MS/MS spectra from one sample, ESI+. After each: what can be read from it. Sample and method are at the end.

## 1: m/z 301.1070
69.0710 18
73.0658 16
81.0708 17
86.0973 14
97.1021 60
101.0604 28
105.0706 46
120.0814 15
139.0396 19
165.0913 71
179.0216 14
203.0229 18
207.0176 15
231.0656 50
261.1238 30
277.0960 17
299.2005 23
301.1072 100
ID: Fragments with one fitting formula: 139.0396 C7H7O3+, 120.0814 C8H10N+, 105.0706 C8H9+, 101.0604 C5H9O2+, 97.1021 C7H13+, 86.0973 C5H12N+, 81.0708 C6H9+, 73.0658 C4H9O+. Possible markers: 120.0814 (phenylalanine immonium), 86.0973 (leucine or isoleucine immonium). Eluted at 8.3 min.

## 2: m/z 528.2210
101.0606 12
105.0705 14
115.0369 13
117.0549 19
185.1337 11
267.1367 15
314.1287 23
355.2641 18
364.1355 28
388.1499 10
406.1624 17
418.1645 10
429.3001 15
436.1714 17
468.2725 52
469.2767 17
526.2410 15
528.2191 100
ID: Fragments with one fitting formula: 117.0549 C5H9O3+, 105.0705 C8H9+, 101.0606 C5H9O2+. Eluted at 8.2 min.

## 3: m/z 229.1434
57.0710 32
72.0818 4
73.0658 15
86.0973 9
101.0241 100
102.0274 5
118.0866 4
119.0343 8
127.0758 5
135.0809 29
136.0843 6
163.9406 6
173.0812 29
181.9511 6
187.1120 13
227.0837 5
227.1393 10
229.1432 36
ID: Ion C12H21O4+, likely [M+H]+ of C12H20O4; structure open. Estimated probability 0.83. Eluted at 8.2 min.
Assigned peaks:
- 229.1432: precursor
- 173.0812: C8H13O4+ (C4H8 lost)
- 135.0809: C9H11O+ (C3H10O3 lost)
- 127.0758: C7H11O2+
- 119.0343: C4H7O4+
- 101.0241: C4H5O3+
- 73.0658: C4H9O+
- 57.0710: C4H9+

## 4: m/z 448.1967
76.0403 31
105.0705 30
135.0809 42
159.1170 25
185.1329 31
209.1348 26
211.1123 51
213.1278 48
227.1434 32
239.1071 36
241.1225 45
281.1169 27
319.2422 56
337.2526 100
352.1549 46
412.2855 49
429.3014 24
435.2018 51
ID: Fragments with one fitting formula: 159.1170 C12H15+, 135.0809 C9H11O+, 105.0705 C8H9+, 76.0403 C2H6NO2+. Eluted at 8.3 min.

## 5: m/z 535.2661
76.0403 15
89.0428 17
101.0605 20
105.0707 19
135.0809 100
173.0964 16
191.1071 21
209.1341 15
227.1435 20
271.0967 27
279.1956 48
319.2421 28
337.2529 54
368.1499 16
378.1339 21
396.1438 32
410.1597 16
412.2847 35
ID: Fragments with one fitting formula: 135.0809 C9H11O+, 105.0707 C8H9+, 101.0605 C5H9O2+, 76.0403 C2H6NO2+. Candidate ion formulas, none certain: C28H43N2O4S2+ 0.35. Eluted at 8.1 min.

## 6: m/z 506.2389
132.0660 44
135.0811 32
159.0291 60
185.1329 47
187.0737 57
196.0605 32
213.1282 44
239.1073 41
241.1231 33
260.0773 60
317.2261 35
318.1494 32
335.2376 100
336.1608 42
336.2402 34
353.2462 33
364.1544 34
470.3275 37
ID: Ion C26H36NO9+, likely [M+H]+ of C26H35NO9; structure open. Estimated probability 0.75. Eluted at 8.3 min.
Assigned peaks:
- 364.1544: C19H24O7+•
- 335.2376: C24H31O+
- 317.2261: C24H29+
- 260.0773: C10H14NO7+
- 241.1231: C16H17O2+
- 239.1073: C16H15O2+
- 213.1282: C15H17O+
- 196.0605: C9H10NO4+
- 185.1329: C14H17+
- 159.0291: C6H7O5+
- 135.0811: C9H11O+
- 132.0660: C5H10NO3+

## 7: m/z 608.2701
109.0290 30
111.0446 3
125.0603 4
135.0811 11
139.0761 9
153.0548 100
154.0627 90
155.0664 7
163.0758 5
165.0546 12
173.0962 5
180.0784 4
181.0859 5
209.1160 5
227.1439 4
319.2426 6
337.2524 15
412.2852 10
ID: Candidate ion formulas, none certain: C30H42NO12+ 0.59. Under C30H42NO12+: assigned ions: 412.2852 C26H38NO3+, 337.2524 C24H33O+, 319.2426 C24H31+, 227.1439 C16H19O+, 181.0859 C10H13O3+, 173.0962 C12H13O+, 165.0546 C9H9O3+, 163.0758 C10H11O2+, 153.0548 C8H9O3+, 139.0761 C8H11O2+, 135.0811 C9H11O+, 109.0290 C6H5O2+. Eluted at 8.3 min.

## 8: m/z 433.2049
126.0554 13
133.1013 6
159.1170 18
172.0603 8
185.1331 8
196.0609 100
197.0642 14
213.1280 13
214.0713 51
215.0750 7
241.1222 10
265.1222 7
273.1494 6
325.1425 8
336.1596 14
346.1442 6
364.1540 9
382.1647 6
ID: Likely calcium adduct ion: CaC14H37N2O10+. Estimated probability 0.54. Eluted at 8.4 min.

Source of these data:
Sample origin: Fusarium fujikuroi
Acquired on: Q Exactive
Treatment: unconditioned medium control
Medium: low-nitrogen ICI medium (6 mM NH4NO3)
Material: culture extract
Dataset: Fusarium
MassIVE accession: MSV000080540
